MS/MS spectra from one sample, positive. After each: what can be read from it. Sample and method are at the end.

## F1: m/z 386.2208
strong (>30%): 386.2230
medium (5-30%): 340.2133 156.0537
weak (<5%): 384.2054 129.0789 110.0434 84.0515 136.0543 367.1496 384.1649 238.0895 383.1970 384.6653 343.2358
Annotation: Losses from the precursor: CH2O2 to 340.2133. Eluted at 1.8 min.

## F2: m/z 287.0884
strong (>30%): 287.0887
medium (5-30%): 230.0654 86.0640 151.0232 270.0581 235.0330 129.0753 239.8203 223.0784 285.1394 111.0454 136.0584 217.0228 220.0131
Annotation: No confident match or formula. Eluted at 1.8 min.

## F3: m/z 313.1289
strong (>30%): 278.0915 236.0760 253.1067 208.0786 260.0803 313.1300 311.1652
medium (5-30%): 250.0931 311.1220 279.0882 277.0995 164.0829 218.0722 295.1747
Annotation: Losses from the precursor: C2H4O2 to 253.1067. Eluted at 1.7 min.

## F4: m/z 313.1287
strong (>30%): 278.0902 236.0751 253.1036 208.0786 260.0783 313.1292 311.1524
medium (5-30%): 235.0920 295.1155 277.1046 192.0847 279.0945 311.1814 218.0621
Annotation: Losses from the precursor: H2O to 295.1155, H2O + NH3 to 278.0902. Eluted at 1.7 min.

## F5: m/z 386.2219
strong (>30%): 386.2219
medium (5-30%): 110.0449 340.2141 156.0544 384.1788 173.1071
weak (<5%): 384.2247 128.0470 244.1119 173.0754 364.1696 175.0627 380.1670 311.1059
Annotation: Losses from the precursor: CH2O2 to 340.2141. Fragments with one fitting formula: 173.1071 C11H13N2+. Eluted at 1.8 min.

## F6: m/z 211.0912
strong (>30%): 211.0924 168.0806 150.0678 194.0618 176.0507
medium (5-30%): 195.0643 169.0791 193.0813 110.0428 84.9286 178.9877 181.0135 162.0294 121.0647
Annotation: Losses from the precursor: C2H2O to 169.0791. Eluted at 1.8 min.

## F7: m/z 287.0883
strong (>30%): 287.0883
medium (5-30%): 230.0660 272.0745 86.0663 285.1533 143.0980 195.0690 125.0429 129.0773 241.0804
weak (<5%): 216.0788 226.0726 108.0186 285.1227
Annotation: Losses from the precursor: CH2O2 to 241.0804. Fragments with one fitting formula: 108.0186 C4H2N3O+. Eluted at 1.7 min.

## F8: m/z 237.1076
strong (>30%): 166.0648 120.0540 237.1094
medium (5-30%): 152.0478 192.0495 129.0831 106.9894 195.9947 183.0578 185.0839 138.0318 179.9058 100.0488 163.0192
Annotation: Losses from the precursor: C2H7N to 192.0495. Eluted at 1.7 min.

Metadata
Sample origin: Homo sapiens
Instrument: maXis
Sample: treatment: storage in 95% ethanol; material: feces on swab
Project: 20200205 FecalKit LCMS Evaluation
